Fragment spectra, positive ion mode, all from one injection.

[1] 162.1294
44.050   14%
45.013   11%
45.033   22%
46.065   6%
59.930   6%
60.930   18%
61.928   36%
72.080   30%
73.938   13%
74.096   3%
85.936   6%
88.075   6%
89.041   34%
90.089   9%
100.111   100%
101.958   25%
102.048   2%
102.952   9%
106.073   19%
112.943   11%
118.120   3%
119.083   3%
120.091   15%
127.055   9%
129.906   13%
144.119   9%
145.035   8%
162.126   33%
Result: Small ions: 100.111 C6H14N+, 72.080 C4H10N+, 46.065 C2H8N+, 44.050 C2H6N+. No formula scored well. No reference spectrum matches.

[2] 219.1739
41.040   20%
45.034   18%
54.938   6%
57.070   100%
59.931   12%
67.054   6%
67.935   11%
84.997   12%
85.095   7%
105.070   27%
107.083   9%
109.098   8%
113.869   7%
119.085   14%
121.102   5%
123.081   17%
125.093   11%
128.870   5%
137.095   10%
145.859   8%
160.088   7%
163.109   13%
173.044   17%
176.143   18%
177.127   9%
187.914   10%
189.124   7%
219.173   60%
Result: Ion C15H23O+, likely [M+H]+ of C15H22O; structure open. Estimated probability 0.77.
Fragment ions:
- 219.173 = C15H23O+ (precursor)
- 177.127 = C12H17O+ (C3H6 lost)
- 137.095 = C9H13O+ (C6H10 lost)
- 119.085 = C9H11+
- 105.070 = C8H9+
- 67.054 = C5H7+
- 57.070 = C4H9+
- 45.034 = C2H5O+

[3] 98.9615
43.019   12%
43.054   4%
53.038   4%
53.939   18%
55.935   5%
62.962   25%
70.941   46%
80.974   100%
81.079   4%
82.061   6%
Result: Likely inorganic or metal-containing ion. Estimated probability 0.80.

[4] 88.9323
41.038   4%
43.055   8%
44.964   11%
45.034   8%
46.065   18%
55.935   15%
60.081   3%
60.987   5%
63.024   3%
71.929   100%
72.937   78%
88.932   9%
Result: Likely inorganic or metal-containing ion. Estimated probability 0.80.

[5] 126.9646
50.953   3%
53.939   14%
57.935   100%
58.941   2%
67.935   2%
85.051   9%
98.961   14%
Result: Likely inorganic or metal-containing ion. Estimated probability 0.80.

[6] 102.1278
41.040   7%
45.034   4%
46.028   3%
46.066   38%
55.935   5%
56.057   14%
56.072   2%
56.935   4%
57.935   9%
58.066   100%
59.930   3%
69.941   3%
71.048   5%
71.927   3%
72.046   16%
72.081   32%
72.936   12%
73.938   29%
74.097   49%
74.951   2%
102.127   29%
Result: Neutral losses: C2H4 to 74.097, C4H8 to 46.066. Small ions: 74.097 C4H12N+, 72.081 C4H10N+, 46.066 C2H8N+. No formula scored well. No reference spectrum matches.

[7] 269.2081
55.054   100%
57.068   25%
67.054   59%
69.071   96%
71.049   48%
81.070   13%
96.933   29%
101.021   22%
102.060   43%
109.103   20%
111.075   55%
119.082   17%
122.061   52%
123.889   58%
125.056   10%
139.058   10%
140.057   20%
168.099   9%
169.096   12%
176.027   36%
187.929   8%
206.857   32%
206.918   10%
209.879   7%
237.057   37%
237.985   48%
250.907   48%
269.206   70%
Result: Best ion formula, uncertain: C14H30NaO3+. Much of the strong signal is not assigned to this ion.

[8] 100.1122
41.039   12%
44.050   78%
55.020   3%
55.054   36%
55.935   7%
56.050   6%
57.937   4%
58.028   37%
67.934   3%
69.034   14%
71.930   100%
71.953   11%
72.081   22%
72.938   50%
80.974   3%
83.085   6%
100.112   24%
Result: Ion C6H14N+, likely [M+H]+ of C6H13N; structure open.

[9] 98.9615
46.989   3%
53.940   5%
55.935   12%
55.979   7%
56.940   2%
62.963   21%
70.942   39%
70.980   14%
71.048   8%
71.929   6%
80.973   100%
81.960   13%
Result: Likely inorganic or metal-containing ion. Estimated probability 0.80.

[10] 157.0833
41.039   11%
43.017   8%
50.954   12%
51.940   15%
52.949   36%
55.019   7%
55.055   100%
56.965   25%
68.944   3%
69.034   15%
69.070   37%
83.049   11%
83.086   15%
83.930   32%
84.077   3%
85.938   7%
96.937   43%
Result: No formula scored well. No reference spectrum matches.

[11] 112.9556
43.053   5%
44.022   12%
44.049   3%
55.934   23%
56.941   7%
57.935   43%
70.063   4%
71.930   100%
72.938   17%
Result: Likely inorganic or metal-containing ion. Estimated probability 0.80.

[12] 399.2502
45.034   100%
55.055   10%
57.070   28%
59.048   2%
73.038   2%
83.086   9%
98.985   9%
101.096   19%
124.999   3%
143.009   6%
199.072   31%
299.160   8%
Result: [M+H]+ of C18H39O7P, probably Tri(butoxyethyl)phosphate, CCCCOCCOP(=O)(OCCOCCCC)OCCOCCCC. Likely class: Organic phosphoric acids and derivatives. Estimated probability 0.86.
Candidates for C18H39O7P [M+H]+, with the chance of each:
- Tri(butoxyethyl)phosphate, CCCCOCCOP(=O)(OCCOCCCC)OCCOCCCC, p=0.86
- tris[2-(2-methylpropoxy)ethyl] phosphate, CC(C)COCCOP(=O)(OCCOCC(C)C)OCCOCC(C)C, p=0.05
- none of these, p=0.09
Fragment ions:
- 299.160 = C12H28O6P+ (*OP(=O)(OCCOCCCC)OCCOCCCC)
- 199.072 = C6H16O5P+
- 143.009 = C2H8O5P+
- 101.096 = C6H13O+ (*CCOCCCC)
- 98.985 = H4O4P+
- 83.086 = C6H11+
- 57.070 = C4H9+ (*CCCC)
- 55.055 = C4H7+
- 45.034 = C2H5O+

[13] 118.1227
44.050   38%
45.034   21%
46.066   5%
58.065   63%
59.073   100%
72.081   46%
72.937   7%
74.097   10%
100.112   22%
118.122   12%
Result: [M+H]+ of C6H15NO, probably N,N-Diethylethanolamine, CCN(CC)CCO. Likely class: Organonitrogen compounds. Estimated probability 0.80.
Candidates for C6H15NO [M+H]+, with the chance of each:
- N,N-Diethylethanolamine, CCN(CC)CCO, p=0.80
- none of these, p=0.20
Fragment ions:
- 118.122 = C6H16NO+ (precursor)
- 100.112 = C6H14N+ (H2O lost)
- 74.097 = C4H12N+ (C2H4O lost)
- 72.081 = C4H10N+ (C2H6O lost)
- 58.065 = C3H8N+ (C3H8O lost)
- 45.034 = C2H5O+ (C4H11N lost)
- 44.050 = C2H6N+ (C4H10O lost)

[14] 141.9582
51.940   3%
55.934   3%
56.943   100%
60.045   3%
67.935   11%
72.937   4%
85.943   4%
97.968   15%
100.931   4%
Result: Likely inorganic or metal-containing ion. Estimated probability 0.80.

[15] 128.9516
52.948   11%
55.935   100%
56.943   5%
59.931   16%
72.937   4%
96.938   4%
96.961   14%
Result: Likely inorganic or metal-containing ion. Estimated probability 0.80.

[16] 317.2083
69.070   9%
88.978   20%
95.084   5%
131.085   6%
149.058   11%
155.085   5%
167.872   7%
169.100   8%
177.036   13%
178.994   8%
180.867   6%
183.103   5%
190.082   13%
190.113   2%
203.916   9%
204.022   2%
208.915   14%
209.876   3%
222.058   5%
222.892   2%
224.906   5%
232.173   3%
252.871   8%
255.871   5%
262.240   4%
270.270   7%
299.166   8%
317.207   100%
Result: Composition C18H30NaO3+; not identified further. Another ion of the same compound would help confirm this.

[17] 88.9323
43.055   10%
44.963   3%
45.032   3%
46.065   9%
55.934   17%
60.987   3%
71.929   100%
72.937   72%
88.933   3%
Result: Likely inorganic or metal-containing ion. Estimated probability 0.80.

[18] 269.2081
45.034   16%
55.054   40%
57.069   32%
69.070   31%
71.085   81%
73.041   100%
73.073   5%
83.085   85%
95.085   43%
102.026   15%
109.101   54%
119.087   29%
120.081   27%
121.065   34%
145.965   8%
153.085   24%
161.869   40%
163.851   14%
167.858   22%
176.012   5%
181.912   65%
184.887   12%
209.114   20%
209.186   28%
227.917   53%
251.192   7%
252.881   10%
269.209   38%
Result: Neutral losses: C2H4O2 to 209.186. Small ions: 71.085 C5H11+, 69.070 C5H9+, 57.069 C4H9+, 55.054 C4H7+, 45.034 C2H5O+. No formula scored well. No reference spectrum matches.

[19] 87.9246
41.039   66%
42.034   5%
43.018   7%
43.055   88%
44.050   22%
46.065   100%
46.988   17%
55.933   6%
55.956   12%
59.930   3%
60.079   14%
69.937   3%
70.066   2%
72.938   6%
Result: No formula scored well. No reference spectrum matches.

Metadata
Organism: Homo sapiens
Mass spectrometer: 6545 Q-TOF LC/MS
Study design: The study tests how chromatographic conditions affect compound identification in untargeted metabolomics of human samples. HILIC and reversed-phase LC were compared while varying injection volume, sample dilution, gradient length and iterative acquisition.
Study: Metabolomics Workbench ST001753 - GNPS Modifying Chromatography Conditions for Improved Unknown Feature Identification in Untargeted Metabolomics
Tags: GNPS
MassIVE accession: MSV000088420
